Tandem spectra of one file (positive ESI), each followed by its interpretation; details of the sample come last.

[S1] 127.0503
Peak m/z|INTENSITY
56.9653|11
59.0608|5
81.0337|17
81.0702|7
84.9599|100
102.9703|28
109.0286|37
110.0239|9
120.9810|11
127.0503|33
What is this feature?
Likely formula C5H6N2O2 ([M+H]+, ion C5H7N2O2+). Some main peaks are unassigned, so the spectrum may be mixed. Elutes at 277 s.

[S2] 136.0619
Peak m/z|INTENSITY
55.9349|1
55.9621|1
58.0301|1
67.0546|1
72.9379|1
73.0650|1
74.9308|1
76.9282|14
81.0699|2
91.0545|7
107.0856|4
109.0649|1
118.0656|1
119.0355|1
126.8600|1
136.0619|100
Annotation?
Tentative composition C5H6N5+. Elutes at 423 s.

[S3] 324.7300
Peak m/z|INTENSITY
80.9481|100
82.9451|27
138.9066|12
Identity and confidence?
Reads as inorganic or metal-containing ion. Estimated probability 0.80. Elutes at 320 s.

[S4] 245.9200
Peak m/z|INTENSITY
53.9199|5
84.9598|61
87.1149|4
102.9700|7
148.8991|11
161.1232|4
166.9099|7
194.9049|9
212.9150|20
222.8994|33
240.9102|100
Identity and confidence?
Reads as inorganic or metal-containing ion. Estimated probability 0.80. Elutes at 406 s.

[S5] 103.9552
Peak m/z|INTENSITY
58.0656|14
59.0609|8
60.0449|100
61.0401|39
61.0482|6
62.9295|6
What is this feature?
Formula: undetermined. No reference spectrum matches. Elutes at 179 s.

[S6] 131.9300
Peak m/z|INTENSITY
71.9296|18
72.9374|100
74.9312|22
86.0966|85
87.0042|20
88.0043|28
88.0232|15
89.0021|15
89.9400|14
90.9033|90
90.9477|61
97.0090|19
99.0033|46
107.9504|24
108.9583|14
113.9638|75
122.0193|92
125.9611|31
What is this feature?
Probably not a sample metabolite as such: iron adduct ion, FeC2H3NCl+. Estimated probability 0.97. Elutes at 225 s.

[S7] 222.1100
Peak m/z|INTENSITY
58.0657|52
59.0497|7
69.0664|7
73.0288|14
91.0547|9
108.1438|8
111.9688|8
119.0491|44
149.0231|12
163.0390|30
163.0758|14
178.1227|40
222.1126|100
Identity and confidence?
Likely formula C12H15NO3 ([M+H]+, ion C12H16NO3+). Estimated probability 0.86. Elutes at 270 s.
Peak assignments: 222.1126 precursor | 178.1227 C11H16NO+ (loss of CO2) | 163.0758 C10H11O2+ (loss of C2H5NO) | 163.0390 C9H7O3+ (loss of C3H9N) | 149.0231 C8H5O3+ (loss of C4H11N) | 119.0491 C8H7O+ (loss of C4H9NO2) | 91.0547 C7H7+ (loss of C5H9NO3) | 73.0288 C3H5O2+ (loss of C9H11NO) | 59.0497 C3H7O+ (loss of C9H9NO2) | 58.0657 C3H8N+ (loss of C9H8O3)

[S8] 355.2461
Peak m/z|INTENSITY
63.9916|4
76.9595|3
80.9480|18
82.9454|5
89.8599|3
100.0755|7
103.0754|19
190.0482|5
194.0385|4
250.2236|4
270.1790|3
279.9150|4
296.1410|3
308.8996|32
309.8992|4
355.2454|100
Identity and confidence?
Tentative composition C18H36NaO5+. Another ion of the same compound would help confirm this. Elutes at 332 s.

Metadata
MS platform: Q Exactive
Method: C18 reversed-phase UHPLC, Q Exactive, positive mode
Run type: blank
Title: EMP 500 Metabolomics
Keywords: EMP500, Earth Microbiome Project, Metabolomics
